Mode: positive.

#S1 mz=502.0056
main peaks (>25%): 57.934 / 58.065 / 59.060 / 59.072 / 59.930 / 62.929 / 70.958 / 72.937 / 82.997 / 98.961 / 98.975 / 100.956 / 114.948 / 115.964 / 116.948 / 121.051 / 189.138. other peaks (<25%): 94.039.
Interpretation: Reads as inorganic or metal-containing ion. Eluted at 22.4 min.

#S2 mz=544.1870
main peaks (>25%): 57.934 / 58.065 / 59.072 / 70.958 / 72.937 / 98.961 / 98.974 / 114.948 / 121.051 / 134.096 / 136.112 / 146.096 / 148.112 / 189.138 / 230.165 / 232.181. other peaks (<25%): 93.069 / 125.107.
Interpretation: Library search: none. Formula: undetermined. Low-mass fragments fit 148.112 C10H14N+, 136.112 C9H14N+, 125.107 C7H13N2+, 58.065 C3H8N+. Eluted at 22.2 min.

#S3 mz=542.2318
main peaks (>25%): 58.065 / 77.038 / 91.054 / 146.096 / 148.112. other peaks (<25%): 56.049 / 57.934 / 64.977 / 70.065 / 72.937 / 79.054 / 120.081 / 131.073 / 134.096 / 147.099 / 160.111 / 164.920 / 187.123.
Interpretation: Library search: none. Ranked ion formulas (unconfirmed): C28H36N3O6S+, score 0.17. Low-mass fragments fit 148.112 C10H14N+, 120.081 C8H10N+, 91.054 C7H7+, 79.054 C6H7+, 77.038 C6H5+, 70.065 C4H8N+, 58.065 C3H8N+. Eluted at 22.0 min.

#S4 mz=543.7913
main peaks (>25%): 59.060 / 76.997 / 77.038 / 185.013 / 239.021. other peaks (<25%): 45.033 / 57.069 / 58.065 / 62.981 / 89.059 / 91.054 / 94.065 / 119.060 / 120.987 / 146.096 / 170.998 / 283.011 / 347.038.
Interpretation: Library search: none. Formula: undetermined. Low-mass fragments fit 94.065 C6H8N+, 91.054 C7H7+, 77.038 C6H5+, 59.060 C2H7N2+, 58.065 C3H8N+. Eluted at 21.3 min.

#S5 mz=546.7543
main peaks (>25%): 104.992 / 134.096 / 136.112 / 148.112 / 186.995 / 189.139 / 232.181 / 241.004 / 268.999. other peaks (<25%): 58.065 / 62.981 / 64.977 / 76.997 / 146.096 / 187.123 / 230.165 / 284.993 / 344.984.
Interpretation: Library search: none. Formula: undetermined. Low-mass fragments fit 148.112 C10H14N+, 136.112 C9H14N+, 134.096 C9H12N+, 58.065 C3H8N+. Eluted at 21.7 min.

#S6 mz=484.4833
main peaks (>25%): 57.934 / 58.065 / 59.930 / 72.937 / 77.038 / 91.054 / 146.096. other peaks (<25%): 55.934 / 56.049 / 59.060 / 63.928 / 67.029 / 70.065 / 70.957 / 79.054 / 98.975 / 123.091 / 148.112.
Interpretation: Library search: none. Formula: undetermined. Low-mass fragments fit 148.112 C10H14N+, 123.091 C7H11N2+, 91.054 C7H7+, 77.038 C6H5+, 70.065 C4H8N+, 59.060 C2H7N2+, 58.065 C3H8N+. Eluted at 22.3 min.

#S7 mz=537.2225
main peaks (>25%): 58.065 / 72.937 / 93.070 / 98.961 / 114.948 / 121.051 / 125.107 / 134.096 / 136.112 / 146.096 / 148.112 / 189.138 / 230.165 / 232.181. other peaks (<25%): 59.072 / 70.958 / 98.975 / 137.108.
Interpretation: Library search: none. Formula: undetermined. Low-mass fragments fit 148.112 C10H14N+, 136.112 C9H14N+, 125.107 C7H13N2+, 93.070 C7H9+, 58.065 C3H8N+. Eluted at 22.1 min.

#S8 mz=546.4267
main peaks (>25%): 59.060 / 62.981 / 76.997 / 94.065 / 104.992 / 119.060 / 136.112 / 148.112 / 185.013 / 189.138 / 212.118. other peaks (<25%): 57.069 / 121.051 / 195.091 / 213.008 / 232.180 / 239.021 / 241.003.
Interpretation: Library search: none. Formula: undetermined. Low-mass fragments fit 148.112 C10H14N+, 136.112 C9H14N+, 119.060 C7H7N2+, 94.065 C6H8N+, 59.060 C2H7N2+. Eluted at 21.3 min.

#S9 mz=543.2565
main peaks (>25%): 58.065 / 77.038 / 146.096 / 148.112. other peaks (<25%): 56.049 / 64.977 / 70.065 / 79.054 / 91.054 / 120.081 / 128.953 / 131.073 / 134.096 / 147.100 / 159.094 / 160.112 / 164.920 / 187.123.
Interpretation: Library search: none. Formula: undetermined. Low-mass fragments fit 148.112 C10H14N+, 134.096 C9H12N+, 120.081 C8H10N+, 91.054 C7H7+, 79.054 C6H7+, 77.038 C6H5+, 70.065 C4H8N+, 58.065 C3H8N+. Eluted at 21.9 min.

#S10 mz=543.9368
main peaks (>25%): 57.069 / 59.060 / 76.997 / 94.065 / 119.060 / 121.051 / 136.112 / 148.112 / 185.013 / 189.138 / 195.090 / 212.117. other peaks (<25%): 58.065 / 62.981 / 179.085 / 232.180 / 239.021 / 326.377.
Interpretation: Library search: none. Formula: undetermined. Low-mass fragments fit 148.112 C10H14N+, 136.112 C9H14N+, 119.060 C7H7N2+, 94.065 C6H8N+, 59.060 C2H7N2+, 58.065 C3H8N+. Eluted at 21.2 min.

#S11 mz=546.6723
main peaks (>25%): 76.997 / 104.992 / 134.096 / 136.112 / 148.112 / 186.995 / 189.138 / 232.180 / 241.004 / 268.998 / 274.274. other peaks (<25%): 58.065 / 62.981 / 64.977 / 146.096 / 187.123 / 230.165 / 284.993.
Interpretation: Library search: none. Formula: undetermined. Low-mass fragments fit 148.112 C10H14N+, 136.112 C9H14N+, 58.065 C3H8N+. Eluted at 21.6 min.

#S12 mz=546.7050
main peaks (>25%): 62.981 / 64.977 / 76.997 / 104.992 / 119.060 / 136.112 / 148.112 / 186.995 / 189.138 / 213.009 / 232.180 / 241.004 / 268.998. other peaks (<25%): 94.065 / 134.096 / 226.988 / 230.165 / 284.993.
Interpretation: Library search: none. Formula: undetermined. Low-mass fragments fit 148.112 C10H14N+, 136.112 C9H14N+, 94.065 C6H8N+. Eluted at 21.4 min.

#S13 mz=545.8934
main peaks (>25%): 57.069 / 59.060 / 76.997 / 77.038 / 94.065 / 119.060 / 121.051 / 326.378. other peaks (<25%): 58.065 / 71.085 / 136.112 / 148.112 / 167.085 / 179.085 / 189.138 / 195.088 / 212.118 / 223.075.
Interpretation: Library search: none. Formula: undetermined. Low-mass fragments fit 148.112 C10H14N+, 136.112 C9H14N+, 119.060 C7H7N2+, 94.065 C6H8N+, 71.085 C5H11+, 59.060 C2H7N2+, 58.065 C3H8N+. Eluted at 21.0 min.

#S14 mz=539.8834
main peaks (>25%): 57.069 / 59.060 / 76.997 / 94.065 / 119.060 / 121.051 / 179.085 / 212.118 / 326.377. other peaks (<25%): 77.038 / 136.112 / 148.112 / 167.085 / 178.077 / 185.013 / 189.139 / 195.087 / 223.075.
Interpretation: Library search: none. Formula: undetermined. Low-mass fragments fit 148.112 C10H14N+, 136.112 C9H14N+, 94.065 C6H8N+, 77.038 C6H5+, 59.060 C2H7N2+. Eluted at 21.0 min.

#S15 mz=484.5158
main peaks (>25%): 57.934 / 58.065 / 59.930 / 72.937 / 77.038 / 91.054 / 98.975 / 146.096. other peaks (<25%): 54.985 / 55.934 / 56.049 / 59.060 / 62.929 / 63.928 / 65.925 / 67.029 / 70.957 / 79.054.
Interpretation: Reads as inorganic or metal-containing ion. Eluted at 22.4 min.

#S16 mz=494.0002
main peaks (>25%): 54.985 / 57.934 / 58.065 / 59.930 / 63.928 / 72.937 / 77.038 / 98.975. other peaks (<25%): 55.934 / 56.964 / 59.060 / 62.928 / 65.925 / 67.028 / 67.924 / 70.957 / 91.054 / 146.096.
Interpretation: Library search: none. Formula: undetermined. Low-mass fragments fit 91.054 C7H7+, 77.038 C6H5+, 59.060 C2H7N2+, 58.065 C3H8N+. Eluted at 22.5 min.

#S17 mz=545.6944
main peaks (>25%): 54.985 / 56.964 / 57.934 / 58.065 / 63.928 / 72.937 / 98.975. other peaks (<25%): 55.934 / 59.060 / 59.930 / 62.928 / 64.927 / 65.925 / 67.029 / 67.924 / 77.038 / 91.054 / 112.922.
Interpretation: Reads as inorganic or metal-containing ion. Eluted at 22.8 min.

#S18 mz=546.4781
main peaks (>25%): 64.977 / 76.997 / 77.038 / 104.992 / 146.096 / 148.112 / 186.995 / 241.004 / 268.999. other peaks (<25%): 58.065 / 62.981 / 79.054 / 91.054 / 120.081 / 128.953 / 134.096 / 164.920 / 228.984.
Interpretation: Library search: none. Formula: undetermined. Low-mass fragments fit 148.112 C10H14N+, 134.096 C9H12N+, 120.081 C8H10N+, 91.054 C7H7+, 79.054 C6H7+, 77.038 C6H5+, 58.065 C3H8N+. Eluted at 21.7 min.

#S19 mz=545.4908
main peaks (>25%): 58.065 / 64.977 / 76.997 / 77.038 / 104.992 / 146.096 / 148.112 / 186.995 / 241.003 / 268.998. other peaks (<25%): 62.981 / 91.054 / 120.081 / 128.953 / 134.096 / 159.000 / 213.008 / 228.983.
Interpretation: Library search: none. Formula: undetermined. Low-mass fragments fit 148.112 C10H14N+, 120.081 C8H10N+, 91.054 C7H7+, 77.038 C6H5+, 58.065 C3H8N+. Eluted at 21.6 min.

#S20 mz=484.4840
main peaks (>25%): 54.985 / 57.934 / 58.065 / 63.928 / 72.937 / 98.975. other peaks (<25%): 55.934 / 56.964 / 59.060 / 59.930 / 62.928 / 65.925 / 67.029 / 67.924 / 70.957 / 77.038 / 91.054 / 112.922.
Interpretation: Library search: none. Formula: undetermined. Low-mass fragments fit 91.054 C7H7+, 77.038 C6H5+, 67.029 C3H3N2+, 59.060 C2H7N2+, 58.065 C3H8N+. Eluted at 22.7 min.

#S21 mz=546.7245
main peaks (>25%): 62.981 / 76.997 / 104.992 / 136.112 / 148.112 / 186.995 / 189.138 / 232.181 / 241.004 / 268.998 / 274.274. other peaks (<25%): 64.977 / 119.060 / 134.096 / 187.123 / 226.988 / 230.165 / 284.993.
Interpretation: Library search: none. Formula: undetermined. Low-mass fragments fit 148.112 C10H14N+, 136.112 C9H14N+, 119.060 C7H7N2+. Eluted at 21.5 min.

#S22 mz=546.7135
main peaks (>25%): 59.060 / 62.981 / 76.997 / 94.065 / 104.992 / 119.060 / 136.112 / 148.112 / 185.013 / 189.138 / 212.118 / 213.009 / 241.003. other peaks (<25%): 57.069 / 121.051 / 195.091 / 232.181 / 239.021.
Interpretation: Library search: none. Formula: undetermined. Low-mass fragments fit 148.112 C10H14N+, 136.112 C9H14N+, 119.060 C7H7N2+, 94.065 C6H8N+, 59.060 C2H7N2+. Eluted at 21.3 min.

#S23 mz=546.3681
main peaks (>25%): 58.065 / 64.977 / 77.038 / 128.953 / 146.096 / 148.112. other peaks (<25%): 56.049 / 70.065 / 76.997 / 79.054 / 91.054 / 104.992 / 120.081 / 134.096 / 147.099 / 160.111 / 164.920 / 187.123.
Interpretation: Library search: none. Ranked ion formulas (unconfirmed): C34H48N3O3+, score 0.11. Low-mass fragments fit 148.112 C10H14N+, 134.096 C9H12N+, 120.081 C8H10N+, 91.054 C7H7+, 79.054 C6H7+, 77.038 C6H5+, 70.065 C4H8N+, 58.065 C3H8N+. Eluted at 21.9 min.

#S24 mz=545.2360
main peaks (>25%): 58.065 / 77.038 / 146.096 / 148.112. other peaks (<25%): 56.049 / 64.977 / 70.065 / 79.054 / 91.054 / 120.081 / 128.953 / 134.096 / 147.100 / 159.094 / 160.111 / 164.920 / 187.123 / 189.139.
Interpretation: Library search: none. Formula: undetermined. Low-mass fragments fit 148.112 C10H14N+, 134.096 C9H12N+, 120.081 C8H10N+, 91.054 C7H7+, 79.054 C6H7+, 77.038 C6H5+, 70.065 C4H8N+, 58.065 C3H8N+. Eluted at 21.9 min.

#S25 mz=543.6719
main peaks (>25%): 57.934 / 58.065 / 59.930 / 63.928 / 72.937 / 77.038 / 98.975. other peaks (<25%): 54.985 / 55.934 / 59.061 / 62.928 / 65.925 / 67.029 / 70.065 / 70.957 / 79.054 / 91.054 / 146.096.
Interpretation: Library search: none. Formula: undetermined. Low-mass fragments fit 91.054 C7H7+, 70.065 C4H8N+, 59.061 C2H7N2+, 58.065 C3H8N+. Eluted at 22.4 min.

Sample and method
Source given for the study: Water
Study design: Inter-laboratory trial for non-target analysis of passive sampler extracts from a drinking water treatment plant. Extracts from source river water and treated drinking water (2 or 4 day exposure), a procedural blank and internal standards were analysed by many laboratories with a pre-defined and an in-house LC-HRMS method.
Method: pre-defined method, reversed-phase LC-HRMS
Material: drinking water passive sampler extract
